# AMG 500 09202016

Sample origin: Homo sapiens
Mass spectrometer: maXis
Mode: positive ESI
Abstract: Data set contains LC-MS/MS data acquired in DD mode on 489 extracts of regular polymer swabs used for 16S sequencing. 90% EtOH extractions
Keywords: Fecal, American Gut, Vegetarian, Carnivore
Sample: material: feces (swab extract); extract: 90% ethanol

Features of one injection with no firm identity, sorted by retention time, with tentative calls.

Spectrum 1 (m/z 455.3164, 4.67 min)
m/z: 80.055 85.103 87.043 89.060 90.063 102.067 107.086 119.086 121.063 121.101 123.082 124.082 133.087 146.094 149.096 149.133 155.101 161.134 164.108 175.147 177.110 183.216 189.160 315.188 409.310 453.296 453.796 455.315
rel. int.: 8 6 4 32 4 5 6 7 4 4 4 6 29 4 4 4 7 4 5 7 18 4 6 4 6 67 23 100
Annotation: Low-mass fragments fit 149.133 C11H17+, 149.096 C10H13O+, 121.101 C9H13+, 119.086 C9H11+, 89.060 C4H9O2+.

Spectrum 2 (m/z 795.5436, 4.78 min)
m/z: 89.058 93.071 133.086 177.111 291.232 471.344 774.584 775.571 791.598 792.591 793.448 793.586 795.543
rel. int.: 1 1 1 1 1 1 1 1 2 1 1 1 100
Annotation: Best ion formula, uncertain: C39H80NaO14+. This ion alone may not settle the call.

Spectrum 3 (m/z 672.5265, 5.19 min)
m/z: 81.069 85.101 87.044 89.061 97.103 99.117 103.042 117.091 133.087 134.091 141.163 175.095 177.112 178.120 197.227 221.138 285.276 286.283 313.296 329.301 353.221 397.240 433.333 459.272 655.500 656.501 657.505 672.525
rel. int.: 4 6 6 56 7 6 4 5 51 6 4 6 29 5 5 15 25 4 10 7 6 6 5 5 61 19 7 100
ion: [C6H9+] [C6H13+] [C4H7O2+] - - [C7H15+] - [C6H13O2+] [C6H13O3+] - - - [C8H17O4+] - [C14H29+] [C10H21O5+] - - - - - - - - [C34H71O11+ loss of NH3] - - [C34H74NO11+ precursor]
Annotation: Best ion formula, uncertain: C34H74NO11+. This ion alone may not settle the call.

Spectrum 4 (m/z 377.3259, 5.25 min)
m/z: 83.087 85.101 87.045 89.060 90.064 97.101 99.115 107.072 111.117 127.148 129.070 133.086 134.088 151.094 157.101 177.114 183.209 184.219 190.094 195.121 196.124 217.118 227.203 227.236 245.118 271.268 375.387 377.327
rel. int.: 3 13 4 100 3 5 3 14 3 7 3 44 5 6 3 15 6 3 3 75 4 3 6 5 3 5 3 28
ion: - [C6H13+] [C4H7O2+] - - [C7H13+] - - - [C9H19+] - - - - - - - - - - - - - [C15H31O+ loss of C6H14O4] - - - [C21H45O5+ precursor]
Annotation: Likely formula C21H44O5 ([M+H]+, ion C21H45O5+). Class: Organooxygen compounds. This scan alone may not settle the call.
Ranked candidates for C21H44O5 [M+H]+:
  2-[2-[2-(2-tridecoxyethoxy)ethoxy]ethoxy]ethanol, CCCCCCCCCCCCCOCCOCCOCCOCCO: 0.42
  2-[2-[2-[2-(11-methyldodecoxy)ethoxy]ethoxy]ethoxy]ethanol, CC(C)CCCCCCCCCCOCCOCCOCCOCCO: 0.03
  none of these: 0.55

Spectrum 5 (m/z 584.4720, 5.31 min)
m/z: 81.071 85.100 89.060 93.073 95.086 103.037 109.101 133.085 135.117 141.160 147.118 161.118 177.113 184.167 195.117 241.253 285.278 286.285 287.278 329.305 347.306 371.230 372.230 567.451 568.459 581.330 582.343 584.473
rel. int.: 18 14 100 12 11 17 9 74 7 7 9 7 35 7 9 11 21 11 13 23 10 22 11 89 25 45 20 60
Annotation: Best ion formula, uncertain: C30H66NO9+. This scan alone may not settle the call.

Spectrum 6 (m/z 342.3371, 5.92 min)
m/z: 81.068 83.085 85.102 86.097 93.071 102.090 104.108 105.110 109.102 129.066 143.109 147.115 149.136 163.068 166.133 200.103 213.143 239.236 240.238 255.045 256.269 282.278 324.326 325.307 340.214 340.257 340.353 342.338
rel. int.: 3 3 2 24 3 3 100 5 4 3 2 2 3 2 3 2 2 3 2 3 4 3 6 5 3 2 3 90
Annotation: Candidate ion formulas, none certain: C21H44NO2+ (score 0.72, explains 30%). The first would be C21H43NO2 as [M+H]+. Under C21H44NO2+: assigned ions: 324.326 C21H42NO+, 109.102 C8H13+, 104.108 C5H14NO+, 86.097 C5H12N+.

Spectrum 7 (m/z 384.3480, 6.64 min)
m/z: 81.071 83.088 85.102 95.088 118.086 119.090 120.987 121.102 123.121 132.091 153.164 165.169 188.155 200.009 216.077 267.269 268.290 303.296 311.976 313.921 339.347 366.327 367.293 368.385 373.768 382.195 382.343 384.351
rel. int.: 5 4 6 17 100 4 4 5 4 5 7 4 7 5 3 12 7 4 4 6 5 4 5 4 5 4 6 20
ion: [C6H9+] - - - [C5H12NO2+] - - [C9H13+] - - [C11H21+] - - - - [C18H35O+ loss of C5H11NO2] - - - - - - - - - - - [C23H46NO3+ precursor]
Annotation: Tentatively N-Stearoyl valine, CCCCCCCCCCCCCCCCCC(=O)NC(C(=O)O)C(C)C or a related isomer (C23H45NO3, [M+H]+). Class: Carboxylic acids and derivatives.
Ranked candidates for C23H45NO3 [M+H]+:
  N-Stearoyl valine, CCCCCCCCCCCCCCCCCC(=O)NC(C(=O)O)C(C)C: 0.14
  2-(octadecanoylamino)pentanoic acid, CCCCCCCCCCCCCCCCCC(=O)NC(CCC)C(=O)O: 0.06
  none of these: 0.80

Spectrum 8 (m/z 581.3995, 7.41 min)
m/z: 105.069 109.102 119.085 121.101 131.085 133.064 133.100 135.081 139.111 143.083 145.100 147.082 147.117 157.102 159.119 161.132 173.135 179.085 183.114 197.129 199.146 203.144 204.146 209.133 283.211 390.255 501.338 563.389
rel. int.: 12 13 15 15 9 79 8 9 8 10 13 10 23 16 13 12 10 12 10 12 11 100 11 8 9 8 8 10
ion: [C8H9+] [C8H13+] [C9H11+] [C9H13+] [C10H11+] [C9H9O+] - [C9H11O+] - - - - [C11H15+] [C12H13+] - [C12H17+] - [C14H11+] - - - - - [C16H17+] - - [C34H45O3+ loss of C6H8] [C40H51O2+ loss of H2O]
Annotation: Best ion formula, uncertain: C40H53O3+. This scan alone may not settle the call.
Ranked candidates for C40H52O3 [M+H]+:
  Phoenicoxanthin, CC(C=CC=C(C)C=CC1=C(C)C(=O)CCC1(C)C)=CC=CC=C(C)C=CC=C(C)C=CC1=C(C)C(=O)C(O)CC1(C)C: 0.10
  none of these: 0.90

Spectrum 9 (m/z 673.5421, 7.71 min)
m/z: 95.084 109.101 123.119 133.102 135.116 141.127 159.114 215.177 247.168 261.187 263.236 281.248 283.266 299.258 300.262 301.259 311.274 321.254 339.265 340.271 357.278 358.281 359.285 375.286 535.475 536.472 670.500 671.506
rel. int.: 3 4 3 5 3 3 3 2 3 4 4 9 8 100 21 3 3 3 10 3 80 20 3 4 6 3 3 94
ion: - - - [C10H13+] - - - - - - - [C18H33O2+] - [C18H35O3+] - - - - - - [C24H37O2+] - - - - - - -
Annotation: Best ion formula, uncertain: C42H73O6+. This scan alone may not settle the call.

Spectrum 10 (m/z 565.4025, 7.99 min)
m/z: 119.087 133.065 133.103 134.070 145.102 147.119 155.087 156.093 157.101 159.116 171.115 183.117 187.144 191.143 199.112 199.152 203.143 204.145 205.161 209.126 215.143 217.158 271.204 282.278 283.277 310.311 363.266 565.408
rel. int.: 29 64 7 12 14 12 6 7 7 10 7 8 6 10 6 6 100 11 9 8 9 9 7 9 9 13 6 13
ion: - [C9H9O+] - - [C11H13+] - - - [C12H13+] [C12H15+] - [C14H15+] - [C13H19O+] [C14H15O+] - [C14H19O+] - - - [C15H19O+] [C15H21O+] - - - - - [C40H53O2+ precursor]
Annotation: Tentatively Canthaxanthin (Euglenanone), CC(C=CC=C(C)C=CC1=C(C)C(=O)CCC1(C)C)=CC=CC=C(C)C=CC=C(C)C=CC1=C(C)C(=O)CCC1(C)C (C40H52O2, [M+H]+). Class: Prenol lipids.
Ranked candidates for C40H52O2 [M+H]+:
  Canthaxanthin (Euglenanone), CC(C=CC=C(C)C=CC1=C(C)C(=O)CCC1(C)C)=CC=CC=C(C)C=CC=C(C)C=CC1=C(C)C(=O)CCC1(C)C: 0.69
  CC(C=CC=C(C)C=CC1=CC(=O)C(C)CC1(C)C)=CC=CC=C(C)C=CC=C(C)C=CC1=C(C)C(=O)CCC1(C)C: 0.05
  CC(C=CC=C(C)C=CC1=C(C)C(=O)CCC1(C)C)=CC=CC=C(C)C=CC=C(C)C=CC1C=C(C)C(=O)CC1(C)C: 0.03
  none of these: 0.23
